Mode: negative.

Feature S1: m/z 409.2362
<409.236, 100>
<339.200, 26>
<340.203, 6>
The ion is C19H38O7P-. A better scan would help confirm this.

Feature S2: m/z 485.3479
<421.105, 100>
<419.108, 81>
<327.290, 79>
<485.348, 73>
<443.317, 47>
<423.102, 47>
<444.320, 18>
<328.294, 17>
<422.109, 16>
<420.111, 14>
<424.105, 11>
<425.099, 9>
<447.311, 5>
The ion is C27H49O7-. A better scan would help confirm this. Much of the strong signal is not assigned to this ion.

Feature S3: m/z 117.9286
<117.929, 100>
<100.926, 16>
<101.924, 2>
Likely inorganic or metal-containing ion. A better scan would help confirm this. Confidence 0.78.

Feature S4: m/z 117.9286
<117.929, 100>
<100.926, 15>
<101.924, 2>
Likely inorganic or metal-containing ion. A better scan would help confirm this. Confidence 0.78.

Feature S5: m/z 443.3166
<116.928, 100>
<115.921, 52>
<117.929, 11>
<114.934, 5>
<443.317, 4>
The ion is C28H43O4-. A better scan would help confirm this. Much of the strong signal is not assigned to this ion.

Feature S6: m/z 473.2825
<473.283, 100> (C28H42O4P- (precursor))
<205.160, 1> (C14H21O-)
<457.250, 1>
Ion C28H42O4P-, likely [M-H]- of C28H43O4P; structure open. A better scan would help confirm this. Confidence 0.92.
Candidates for C28H43O4P [M-H]-, with the chance of each: bis(2,4-ditert-butylphenyl) hydrogen phosphate, CC(C)(C)c1ccc(OP(=O)(O)Oc2ccc(C(C)(C)C)cc2C(C)(C)C)c(C(C)(C)C)c1 (0.39) | bis(3,5-ditert-butyl-4-hydroxyphenyl)phosphinic acid, CC(C)(C)c1cc(P(=O)(O)c2cc(C(C)(C)C)c(O)c(C(C)(C)C)c2)cc(C(C)(C)C)c1O (0.10) | bis(3,5-ditert-butylphenyl) hydrogen phosphate, CC(C)(C)c1cc(OP(=O)(O)Oc2cc(C(C)(C)C)cc(C(C)(C)C)c2)cc(C(C)(C)C)c1 (0.04) | not listed (0.47)

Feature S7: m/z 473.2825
<473.283, 100> (C28H42O4P- (precursor))
<205.160, 1> (C14H21O-)
<457.249, 1>
Ion C28H42O4P-, likely [M-H]- of C28H43O4P; structure open. A better scan would help confirm this. Confidence 0.92.
Candidates for C28H43O4P [M-H]-, with the chance of each: bis(2,4-ditert-butylphenyl) hydrogen phosphate, CC(C)(C)c1ccc(OP(=O)(O)Oc2ccc(C(C)(C)C)cc2C(C)(C)C)c(C(C)(C)C)c1 (0.39) | bis(3,5-ditert-butyl-4-hydroxyphenyl)phosphinic acid, CC(C)(C)c1cc(P(=O)(O)c2cc(C(C)(C)C)c(O)c(C(C)(C)C)c2)cc(C(C)(C)C)c1O (0.10) | bis(3,5-ditert-butylphenyl) hydrogen phosphate, CC(C)(C)c1cc(OP(=O)(O)Oc2cc(C(C)(C)C)cc(C(C)(C)C)c2)cc(C(C)(C)C)c1 (0.04) | not listed (0.47)

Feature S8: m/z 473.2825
<473.283, 100> (C28H42O4P- (precursor))
<205.160, 1> (C14H21O-)
<457.251, 1> (C27H38O4P- (CH4 lost))
Ion C28H42O4P-, likely [M-H]- of C28H43O4P; structure open. A better scan would help confirm this. Confidence 0.92.
Candidates for C28H43O4P [M-H]-, with the chance of each: bis(2,4-ditert-butylphenyl) hydrogen phosphate, CC(C)(C)c1ccc(OP(=O)(O)Oc2ccc(C(C)(C)C)cc2C(C)(C)C)c(C(C)(C)C)c1 (0.39) | bis(3,5-ditert-butyl-4-hydroxyphenyl)phosphinic acid, CC(C)(C)c1cc(P(=O)(O)c2cc(C(C)(C)C)c(O)c(C(C)(C)C)c2)cc(C(C)(C)C)c1O (0.10) | bis(3,5-ditert-butylphenyl) hydrogen phosphate, CC(C)(C)c1cc(OP(=O)(O)Oc2cc(C(C)(C)C)cc(C(C)(C)C)c2)cc(C(C)(C)C)c1 (0.04) | not listed (0.47)

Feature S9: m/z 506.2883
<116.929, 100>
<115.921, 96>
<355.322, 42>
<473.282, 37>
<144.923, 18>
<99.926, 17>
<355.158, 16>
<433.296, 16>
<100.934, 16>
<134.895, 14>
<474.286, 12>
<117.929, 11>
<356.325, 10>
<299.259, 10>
The ion is C24H45NO8P-. A better scan would help confirm this. Much of the strong signal is not assigned to this ion.

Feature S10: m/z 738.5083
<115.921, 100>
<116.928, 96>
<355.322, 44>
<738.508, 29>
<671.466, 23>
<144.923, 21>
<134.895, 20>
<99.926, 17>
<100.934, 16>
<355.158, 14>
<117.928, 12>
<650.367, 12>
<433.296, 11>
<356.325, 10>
The ion is C41H73NO8P-. A better scan would help confirm this. Much of the strong signal is not assigned to this ion.

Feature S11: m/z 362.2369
<362.237, 100> (C18H36NO4S- (precursor))
<79.957, 2>
<106.981, 2> (C2H3O3S-)
<124.007, 1> (C2H6NO3S-)
<80.965, 1> (HO3S-)
[M-H]- of C18H37NO4S; probably Tau-C16:0, CCCCCCCCCCCCCCCC(=O)NCCS(=O)(=O)O or a near isomer. Likely class: Fatty Acyls. Confidence 0.81.
Candidates for C18H37NO4S [M-H]-, with the chance of each: Tau-C16:0, CCCCCCCCCCCCCCCC(=O)NCCS(=O)(=O)O (0.81) | not listed (0.19)

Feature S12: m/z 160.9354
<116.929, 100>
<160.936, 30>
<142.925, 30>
Likely inorganic or metal-containing ion. Confidence 0.80.

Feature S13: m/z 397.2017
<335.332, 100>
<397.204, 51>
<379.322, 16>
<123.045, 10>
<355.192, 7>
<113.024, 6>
By mass alone: 123.045 C7H7O2-, 113.024 C5H5O3-.

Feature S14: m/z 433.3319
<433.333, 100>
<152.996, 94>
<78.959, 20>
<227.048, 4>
Best ion formula, uncertain: C27H45O4-. A better scan would help confirm this.

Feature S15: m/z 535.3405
<499.364, 100> (C28H51O7- (HCl lost))
<125.097, 21> (C8H13O-)
<255.233, 19> (C16H31O2-)
Best ion formula, uncertain: C28H52ClO7-. Confidence 0.53.

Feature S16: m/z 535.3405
<499.364, 100> (C28H51O7- (HCl lost))
<125.097, 81> (C8H13O-)
<255.233, 65> (C16H31O2-)
Best ion formula, uncertain: C28H52ClO7-. Confidence 0.53.

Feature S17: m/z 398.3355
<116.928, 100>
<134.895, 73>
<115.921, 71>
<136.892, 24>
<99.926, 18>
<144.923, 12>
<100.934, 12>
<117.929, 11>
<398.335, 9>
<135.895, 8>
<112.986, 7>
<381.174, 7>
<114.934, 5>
The ion is C24H45O4-. The selected precursor is its M+1 isotope peak.

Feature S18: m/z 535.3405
<499.364, 100> (C28H51O7- (HCl lost))
<125.097, 23> (C8H13O-)
Best ion formula, uncertain: C28H52ClO7-. Confidence 0.53.

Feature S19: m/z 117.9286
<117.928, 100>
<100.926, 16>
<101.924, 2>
Likely inorganic or metal-containing ion. A better scan would help confirm this. Confidence 0.75.

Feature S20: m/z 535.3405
<499.364, 100> (C28H51O7- (HCl lost))
<125.097, 23> (C8H13O-)
<255.233, 23> (C16H31O2-)
Best ion formula, uncertain: C28H52ClO7-. Confidence 0.53.

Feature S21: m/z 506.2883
<506.289, 100> (C24H45NO8P- (precursor))
<281.249, 69> (C18H33O2-)
<152.996, 13> (C3H6O5P-)
Ion C24H45NO8P-, likely [M-H]- of C24H46NO8P; structure open. Likely class: Glycerophospholipids. Confidence 0.99.
Candidates for C24H46NO8P [M-H]-, with the chance of each: CCCCCCCCC=CCCCCCCCC(=O)OCC(O)COP(=O)(O)OCCNC=O (in silico) (0.13) | CCCCCCCCC=CCCCCCCCC(=O)OCC(C)OP(=O)(O)OCC(N)C(=O)O (0.06) | not listed (0.81)

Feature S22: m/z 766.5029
<279.233, 100> (C18H31O2-)
<766.507, 33> (C42H73NO9P- (precursor))
<78.959, 28> (O3P-)
<152.996, 7> (C3H6O5P-)
A weak lead: PS O-36:5, C42H74NO9P, [M-H]-. Confidence 0.54.

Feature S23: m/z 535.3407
<499.364, 100> (C28H51O7- (HCl lost))
<196.895, 85>
<125.097, 24> (C8H13O-)
<255.233, 21> (C16H31O2-)
Best ion formula, uncertain: C28H52ClO7-.

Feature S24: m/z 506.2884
<506.288, 100> (C24H45NO8P- (precursor))
<281.249, 73> (C18H33O2-)
<152.996, 12> (C3H6O5P-)
Ion C24H45NO8P-, likely [M-H]- of C24H46NO8P; structure open. Likely class: Glycerophospholipids. Confidence 0.99.
Candidates for C24H46NO8P [M-H]-, with the chance of each: CCCCCCCCC=CCCCCCCCC(=O)OCC(O)COP(=O)(O)OCCNC=O (in silico) (0.13) | CCCCCCCCC=CCCCCCCCC(=O)OCC(C)OP(=O)(O)OCC(N)C(=O)O (0.06) | not listed (0.81)

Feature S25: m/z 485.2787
<485.279, 100> (C22H45O9S- (precursor))
<96.960, 17> (HO4S-)
<122.976, 1> (C2H3O4S-)
[M-H]- of C22H46O9S; a weak lead is C12-alkyl-5-ethoxy-sulfate, CCCCCCCCCCCCOCCOCCOCCOCCOCCOS(=O)(=O)O or something close to it. Likely class: Organic sulfuric acids and derivatives. Confidence 0.51.
Candidates for C22H46O9S [M-H]-, with the chance of each: C12-alkyl-5-ethoxy-sulfate, CCCCCCCCCCCCOCCOCCOCCOCCOCCOS(=O)(=O)O (0.51) | not listed (0.49)

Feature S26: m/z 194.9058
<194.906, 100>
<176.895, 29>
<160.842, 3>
Likely inorganic or metal-containing ion. Confidence 0.80.

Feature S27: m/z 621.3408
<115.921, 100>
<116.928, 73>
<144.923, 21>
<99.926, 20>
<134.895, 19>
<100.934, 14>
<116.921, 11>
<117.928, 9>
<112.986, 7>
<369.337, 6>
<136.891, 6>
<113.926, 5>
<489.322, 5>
The ion is C30H54O11P-. A better scan would help confirm this. Much of the strong signal is not assigned to this ion.

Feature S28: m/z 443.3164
<443.317, 100> (C28H43O4- (precursor))
<381.317, 7> (C27H41O- (CH2O3 lost))
<59.014, 5> (C2H3O2-)
Ion C28H43O4-, likely [M-H]- of C28H44O4; structure open. Confidence 0.73.

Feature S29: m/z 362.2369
<362.237, 100> (C18H36NO4S- (precursor))
<79.957, 2>
<106.981, 1> (C2H3O3S-)
[M-H]- of C18H37NO4S; a weak lead is Tau-C16:0, CCCCCCCCCCCCCCCC(=O)NCCS(=O)(=O)O or something close to it. Likely class: Fatty Acyls. Confidence 0.61.
Candidates for C18H37NO4S [M-H]-, with the chance of each: Tau-C16:0, CCCCCCCCCCCCCCCC(=O)NCCS(=O)(=O)O (0.61) | not listed (0.39)
